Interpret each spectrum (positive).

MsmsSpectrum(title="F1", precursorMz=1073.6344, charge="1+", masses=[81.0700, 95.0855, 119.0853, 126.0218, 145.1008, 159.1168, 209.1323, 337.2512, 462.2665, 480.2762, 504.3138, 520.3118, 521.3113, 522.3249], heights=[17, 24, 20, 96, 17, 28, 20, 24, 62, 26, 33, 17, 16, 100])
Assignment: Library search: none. Formula: undetermined. Small ions: 159.1168 C12H15+, 145.1008 C11H13+, 119.0853 C9H11+, 95.0855 C7H11+, 81.0700 C6H9+. RT = 5.9 min

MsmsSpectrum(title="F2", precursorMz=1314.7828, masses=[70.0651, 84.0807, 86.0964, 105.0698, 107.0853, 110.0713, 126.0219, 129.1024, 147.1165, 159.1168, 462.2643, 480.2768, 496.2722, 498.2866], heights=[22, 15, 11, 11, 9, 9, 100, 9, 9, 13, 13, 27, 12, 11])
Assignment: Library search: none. Formula: undetermined. Small ions: 159.1168 C12H15+, 147.1165 C11H15+, 129.1024 C6H13N2O+, 110.0713 C5H8N3+, 107.0853 C8H11+, 105.0698 C8H9+, 86.0964 C5H12N+, 84.0807 C5H10N+, 70.0651 C4H8N+. Often a marker: 70.0651 (proline immonium); isomers are possible. RT = 5.2 min

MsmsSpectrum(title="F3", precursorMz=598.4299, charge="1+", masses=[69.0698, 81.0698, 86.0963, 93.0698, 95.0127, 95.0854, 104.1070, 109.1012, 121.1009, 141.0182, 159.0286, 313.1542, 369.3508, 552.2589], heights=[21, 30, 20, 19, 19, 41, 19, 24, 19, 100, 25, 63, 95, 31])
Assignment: Tentative composition C33H60NO8+. RT = 7.6 min.
Annotated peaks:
- 69.0698 C5H9+
- 81.0698 C6H9+
- 93.0698 C7H9+
- 95.0127 C5H3O2+
- 95.0854 C7H11+
- 109.1012 C8H13+
- 121.1009 C9H13+
- 141.0182 C6H5O4+
- 159.0286 C6H7O5+
- 369.3508 C27H45+

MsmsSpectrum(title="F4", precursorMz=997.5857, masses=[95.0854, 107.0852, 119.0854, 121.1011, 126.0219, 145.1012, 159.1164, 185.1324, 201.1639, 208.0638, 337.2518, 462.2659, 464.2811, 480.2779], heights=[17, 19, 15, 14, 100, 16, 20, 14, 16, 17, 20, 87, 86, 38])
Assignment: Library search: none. Formula: undetermined. Small ions: 159.1164 C12H15+, 145.1012 C11H13+, 121.1011 C9H13+, 119.0854 C9H11+, 107.0852 C8H11+, 95.0854 C7H11+. RT = 6.2 min

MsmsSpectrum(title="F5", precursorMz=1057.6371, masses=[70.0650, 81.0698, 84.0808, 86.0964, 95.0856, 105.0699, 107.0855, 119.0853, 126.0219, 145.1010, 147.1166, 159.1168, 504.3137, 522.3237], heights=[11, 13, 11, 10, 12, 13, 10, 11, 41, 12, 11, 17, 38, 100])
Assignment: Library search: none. Formula: undetermined. Small ions: 159.1168 C12H15+, 147.1166 C11H15+, 145.1010 C11H13+, 119.0853 C9H11+, 107.0855 C8H11+, 105.0699 C8H9+, 95.0856 C7H11+, 86.0964 C5H12N+, 84.0808 C5H10N+, 81.0698 C6H9+, 70.0650 C4H8N+. RT = 6.1 min

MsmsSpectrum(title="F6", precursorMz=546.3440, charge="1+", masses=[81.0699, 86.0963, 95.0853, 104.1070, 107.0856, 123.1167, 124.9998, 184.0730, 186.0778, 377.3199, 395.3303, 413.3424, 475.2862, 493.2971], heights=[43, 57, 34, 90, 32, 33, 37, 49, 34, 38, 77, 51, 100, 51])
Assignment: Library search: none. Formula: undetermined. Small ions: 123.1167 C9H15+, 107.0856 C8H11+, 104.1070 C5H14NO+, 95.0853 C7H11+, 86.0963 C5H12N+, 81.0699 C6H9+. Often a marker: 104.1070 (choline); isomers are possible. RT = 7.0 min

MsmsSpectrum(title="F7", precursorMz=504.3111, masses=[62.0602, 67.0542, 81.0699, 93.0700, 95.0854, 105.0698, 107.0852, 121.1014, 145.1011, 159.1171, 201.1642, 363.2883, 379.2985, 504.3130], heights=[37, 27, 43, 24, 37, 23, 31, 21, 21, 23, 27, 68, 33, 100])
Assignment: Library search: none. Tentative formulas, best first: C32H42NO4+ (100% of fragment height). The first would be C32H41NO4 as [M+H]+. Assuming C32H42NO4+: peaks explained: 379.2985 C27H39O+, 201.1642 C15H21+, 159.1171 C12H15+, 145.1011 C11H13+, 121.1014 C9H13+, 107.0852 C8H11+, 105.0698 C8H9+, 95.0854 C7H11+, 93.0700 C7H9+, 81.0699 C6H9+, 67.0542 C5H7+, 62.0602 C2H8NO+. RT = 7.5 min

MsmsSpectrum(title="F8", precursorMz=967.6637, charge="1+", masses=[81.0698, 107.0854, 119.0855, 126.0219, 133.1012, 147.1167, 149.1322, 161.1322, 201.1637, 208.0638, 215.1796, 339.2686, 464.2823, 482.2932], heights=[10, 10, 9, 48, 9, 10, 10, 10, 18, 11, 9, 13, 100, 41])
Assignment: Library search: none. Formula: undetermined. Small ions: 161.1322 C12H17+, 149.1322 C11H17+, 147.1167 C11H15+, 133.1012 C10H13+, 119.0855 C9H11+, 107.0854 C8H11+, 81.0698 C6H9+. RT = 6.3 min

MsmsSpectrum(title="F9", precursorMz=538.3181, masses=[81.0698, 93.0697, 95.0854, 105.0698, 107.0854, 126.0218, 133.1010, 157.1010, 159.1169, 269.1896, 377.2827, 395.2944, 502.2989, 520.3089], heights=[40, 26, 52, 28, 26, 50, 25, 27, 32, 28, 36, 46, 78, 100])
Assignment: [M+H-2H2O]+ of C29H51NO8S; a weak lead is CC(CCC(O)C(C)C(=O)NCCS(=O)(=O)O)C1CCC2C3C(O)CC4CC(O)CCC4(C)C3CC(O)C12C or something close to it. RT = 6.0 min.
Annotated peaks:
- 81.0698 C6H9+
- 93.0697 C7H9+
- 95.0854 C7H11+
- 105.0698 C8H9+
- 107.0854 C8H11+
- 126.0218 C2H8NO3S+
- 133.1010 C10H13+
- 157.1010 C12H13+
- 159.1169 C12H15+
- 269.1896 C19H25O+
- 377.2827 C27H37O+
- 395.2944 C27H39O2+
- 502.2989 C29H44NO4S+ (loss of 2 H2O)
- 520.3089 C29H46NO5S+ (loss of H2O)

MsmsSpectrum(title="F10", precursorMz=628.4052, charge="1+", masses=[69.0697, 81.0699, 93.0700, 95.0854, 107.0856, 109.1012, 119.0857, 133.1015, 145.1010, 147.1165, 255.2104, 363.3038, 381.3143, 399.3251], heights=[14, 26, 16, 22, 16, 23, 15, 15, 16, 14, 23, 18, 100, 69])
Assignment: Ion C33H58NO10+, likely [M+NH4]+ of C33H54O10; structure open. Likely class: Steroids and steroid derivatives. RT = 6.4 min.
Annotated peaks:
- 69.0697 C5H9+
- 81.0699 C6H9+
- 93.0700 C7H9+
- 95.0854 C7H11+
- 107.0856 C8H11+
- 109.1012 C8H13+
- 119.0857 C9H11+
- 133.1015 C10H13+
- 145.1010 C11H13+
- 147.1165 C11H15+
- 255.2104 C19H27+
- 399.3251 C27H43O2+

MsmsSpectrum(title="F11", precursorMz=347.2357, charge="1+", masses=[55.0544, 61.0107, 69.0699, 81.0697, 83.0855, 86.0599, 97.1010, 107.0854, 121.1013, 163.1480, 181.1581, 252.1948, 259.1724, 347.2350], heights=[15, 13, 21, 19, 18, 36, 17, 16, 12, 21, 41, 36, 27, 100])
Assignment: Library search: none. Tentative formulas, best first: C17H35N2O3S+ (100% of fragment height). The first would be C17H34N2O3S as [M+H]+. Assuming C17H35N2O3S+: peaks explained: 259.1724 C14H27O2S+, 252.1948 C15H26NO2+, 181.1581 C12H21O+, 163.1480 C12H19+, 121.1013 C9H13+, 107.0854 C8H11+, 97.1010 C7H13+, 86.0599 C4H8NO+, 83.0855 C6H11+, 81.0697 C6H9+, 69.0699 C5H9+, 61.0107 C2H5S+, 55.0544 C4H7+. RT = 6.7 min

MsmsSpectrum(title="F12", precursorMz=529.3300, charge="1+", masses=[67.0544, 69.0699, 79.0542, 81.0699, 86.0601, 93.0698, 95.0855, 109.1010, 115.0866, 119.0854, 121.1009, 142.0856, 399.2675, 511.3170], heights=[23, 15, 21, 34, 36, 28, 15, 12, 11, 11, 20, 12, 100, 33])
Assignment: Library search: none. Tentative formulas, best first: C27H49N2O6S+ (93% of fragment height). The first would be C27H48N2O6S as [M+H]+. Assuming C27H49N2O6S+: main product ions: 399.2675 C21H39N2O3S+, 142.0856 C7H12NO2+, 121.1009 C9H13+, 119.0854 C9H11+, 115.0866 C5H11N2O+, 109.1010 C8H13+, 95.0855 C7H11+, 93.0698 C7H9+, 86.0601 C4H8NO+, 81.0699 C6H9+, 79.0542 C6H7+, 69.0699 C5H9+, 67.0544 C5H7+. RT = 7.2 min

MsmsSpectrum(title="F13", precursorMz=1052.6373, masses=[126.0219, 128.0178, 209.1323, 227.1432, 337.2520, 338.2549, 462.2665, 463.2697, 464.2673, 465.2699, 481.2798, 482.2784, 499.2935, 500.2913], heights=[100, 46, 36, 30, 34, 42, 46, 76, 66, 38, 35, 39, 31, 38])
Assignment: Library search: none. Formula: undetermined. RT = 5.5 min

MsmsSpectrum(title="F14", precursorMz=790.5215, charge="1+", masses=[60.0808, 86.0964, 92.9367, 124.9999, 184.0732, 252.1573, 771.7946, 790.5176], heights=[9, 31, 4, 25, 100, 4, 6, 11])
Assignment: Tentative composition C41H77NO11P+. RT = 8.6 min.
Annotated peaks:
- 60.0808 C3H10N+
- 86.0964 C5H12N+
- 124.9999 C2H6O4P+
- 184.0732 C5H15NO4P+
- 790.5176 C41H77NO11P+ (precursor)

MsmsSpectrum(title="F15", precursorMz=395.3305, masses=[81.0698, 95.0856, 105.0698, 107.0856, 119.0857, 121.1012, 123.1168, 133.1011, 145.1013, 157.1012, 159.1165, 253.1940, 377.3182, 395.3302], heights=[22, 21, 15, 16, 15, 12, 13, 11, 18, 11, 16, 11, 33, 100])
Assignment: Ion formula C28H43O+; adduct and structure open. Likely class: Steroids and steroid derivatives. RT = 6.9 min.
Annotated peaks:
- 81.0698 C6H9+
- 95.0856 C7H11+
- 105.0698 C8H9+
- 107.0856 C8H11+
- 119.0857 C9H11+
- 121.1012 C9H13+
- 123.1168 C9H15+
- 133.1011 C10H13+
- 145.1013 C11H13+
- 157.1012 C12H13+
- 159.1165 C12H15+
- 253.1940 C19H25+
- 395.3302 C28H43O+ (precursor)

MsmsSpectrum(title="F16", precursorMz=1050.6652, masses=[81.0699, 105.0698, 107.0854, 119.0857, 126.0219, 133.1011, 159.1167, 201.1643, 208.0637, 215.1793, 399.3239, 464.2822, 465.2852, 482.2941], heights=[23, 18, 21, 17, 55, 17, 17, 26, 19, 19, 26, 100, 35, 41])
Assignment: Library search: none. Formula: undetermined. Small ions: 159.1167 C12H15+, 133.1011 C10H13+, 119.0857 C9H11+, 107.0854 C8H11+, 105.0698 C8H9+, 81.0699 C6H9+. RT = 6.4 min

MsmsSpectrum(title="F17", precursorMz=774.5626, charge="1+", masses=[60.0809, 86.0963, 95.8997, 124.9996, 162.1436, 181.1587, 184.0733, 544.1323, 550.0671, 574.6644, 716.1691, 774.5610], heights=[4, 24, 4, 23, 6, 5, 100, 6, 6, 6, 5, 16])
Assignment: Ion C42H81NO9P+, likely [M+H]+ of C42H80NO9P; structure open. RT = 9.8 min.
Annotated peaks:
- 60.0809 C3H10N+
- 86.0963 C5H12N+
- 124.9996 C2H6O4P+
- 181.1587 C12H21O+
- 184.0733 C5H15NO4P+
- 774.5610 C42H81NO9P+ (precursor)

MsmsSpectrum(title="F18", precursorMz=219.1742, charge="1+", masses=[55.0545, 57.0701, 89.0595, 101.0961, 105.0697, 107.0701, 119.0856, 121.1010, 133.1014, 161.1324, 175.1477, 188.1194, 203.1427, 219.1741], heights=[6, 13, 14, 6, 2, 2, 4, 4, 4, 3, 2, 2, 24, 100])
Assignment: [M+H-H2O]+ of C15H24O2, probably 3,5-Di-tert-butyl-4-hydroxybenzyl alcohol, CC(C)(C)c1cc(CO)cc(C(C)(C)C)c1O. RT = 7.1 min.
Annotated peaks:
- 55.0545 C4H7+
- 57.0701 C4H9+
- 101.0961 C6H13O+
- 105.0697 C8H9+
- 119.0856 C9H11+
- 121.1010 C9H13+ (loss of C6H10O)
- 133.1014 C10H13+ (loss of C5H10O)
- 161.1324 C12H17+ (loss of C3H6O)
- 175.1477 C13H19+ (loss of C2H4O)
- 203.1427 C14H19O+ (loss of CH4)
- 219.1741 C15H23O+ (precursor)
Chance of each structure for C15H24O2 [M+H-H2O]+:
- 3,5-Di-tert-butyl-4-hydroxybenzyl alcohol, CC(C)(C)c1cc(CO)cc(C(C)(C)C)c1O: 0.82
- 2,6-di-tert-butyl-4-methoxyphenol, COc1cc(C(C)(C)C)c(O)c(C(C)(C)C)c1: 0.11
- other: 0.07

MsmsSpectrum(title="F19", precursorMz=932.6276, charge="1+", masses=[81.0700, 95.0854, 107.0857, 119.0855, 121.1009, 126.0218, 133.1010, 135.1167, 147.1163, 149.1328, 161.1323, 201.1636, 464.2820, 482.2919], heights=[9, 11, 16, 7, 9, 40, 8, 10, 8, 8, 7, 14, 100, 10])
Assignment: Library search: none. Formula: undetermined. Small ions: 161.1323 C12H17+, 149.1328 C11H17+, 147.1163 C11H15+, 135.1167 C10H15+, 133.1010 C10H13+, 121.1009 C9H13+, 119.0855 C9H11+, 107.0857 C8H11+, 95.0854 C7H11+, 81.0700 C6H9+. RT = 6.3 min

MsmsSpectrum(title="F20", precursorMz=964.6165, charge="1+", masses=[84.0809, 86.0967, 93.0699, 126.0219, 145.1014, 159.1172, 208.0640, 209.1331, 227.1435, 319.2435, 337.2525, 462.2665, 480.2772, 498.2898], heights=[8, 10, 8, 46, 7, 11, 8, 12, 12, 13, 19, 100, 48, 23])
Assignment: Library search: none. Formula: undetermined. Small ions: 159.1172 C12H15+, 145.1014 C11H13+, 93.0699 C7H9+, 86.0967 C5H12N+, 84.0809 C5H10N+. RT = 5.9 min

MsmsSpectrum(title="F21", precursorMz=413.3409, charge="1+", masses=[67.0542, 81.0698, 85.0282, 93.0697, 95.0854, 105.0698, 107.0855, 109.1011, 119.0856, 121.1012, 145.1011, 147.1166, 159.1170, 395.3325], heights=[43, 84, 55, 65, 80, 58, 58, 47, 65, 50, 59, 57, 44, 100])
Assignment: Ion formula C28H45O2+; adduct and structure open. RT = 7.0 min.
Annotated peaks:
- 67.0542 C5H7+
- 81.0698 C6H9+
- 85.0282 C4H5O2+
- 93.0697 C7H9+
- 95.0854 C7H11+
- 105.0698 C8H9+
- 107.0855 C8H11+
- 109.1011 C8H13+
- 119.0856 C9H11+
- 121.1012 C9H13+
- 145.1011 C11H13+
- 147.1166 C11H15+
- 159.1170 C12H15+

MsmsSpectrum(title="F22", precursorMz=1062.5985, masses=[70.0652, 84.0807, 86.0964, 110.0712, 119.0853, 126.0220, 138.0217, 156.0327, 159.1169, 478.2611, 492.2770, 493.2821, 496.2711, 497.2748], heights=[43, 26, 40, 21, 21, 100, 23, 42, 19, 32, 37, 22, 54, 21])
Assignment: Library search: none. Formula: undetermined. Small ions: 159.1169 C12H15+, 119.0853 C9H11+, 110.0712 C5H8N3+, 86.0964 C5H12N+, 84.0807 C5H10N+, 70.0652 C4H8N+. Often a marker: 110.0712 (histidine immonium), 86.0964 (leucine or isoleucine immonium), 84.0807 (lysine or pipecolate immonium); isomers are possible. RT = 5.2 min

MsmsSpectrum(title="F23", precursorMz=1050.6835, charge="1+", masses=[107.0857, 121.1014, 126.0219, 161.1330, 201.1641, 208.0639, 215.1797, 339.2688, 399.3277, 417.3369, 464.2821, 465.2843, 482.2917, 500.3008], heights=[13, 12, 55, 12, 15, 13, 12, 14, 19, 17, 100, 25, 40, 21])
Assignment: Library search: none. Formula: undetermined. Small ions: 121.1014 C9H13+, 107.0857 C8H11+. RT = 6.3 min

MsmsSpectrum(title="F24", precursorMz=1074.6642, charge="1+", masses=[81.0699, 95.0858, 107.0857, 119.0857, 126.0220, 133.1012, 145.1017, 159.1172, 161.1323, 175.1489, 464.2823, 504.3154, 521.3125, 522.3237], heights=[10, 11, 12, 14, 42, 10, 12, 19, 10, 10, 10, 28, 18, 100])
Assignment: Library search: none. Formula: undetermined. Small ions: 161.1323 C12H17+, 159.1172 C12H15+, 133.1012 C10H13+, 119.0857 C9H11+, 107.0857 C8H11+, 95.0858 C7H11+, 81.0699 C6H9+. RT = 6.1 min

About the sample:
Sample origin: Mus musculus
MS platform: Q Exactive
Preparation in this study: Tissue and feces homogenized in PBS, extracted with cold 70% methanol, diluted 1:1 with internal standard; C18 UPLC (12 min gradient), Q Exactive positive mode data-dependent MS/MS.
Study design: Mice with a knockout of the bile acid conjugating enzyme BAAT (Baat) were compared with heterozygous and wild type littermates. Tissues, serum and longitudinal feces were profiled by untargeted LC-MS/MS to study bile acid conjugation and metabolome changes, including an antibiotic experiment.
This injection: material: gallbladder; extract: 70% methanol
Project: BAAT knockout mouse metabolome
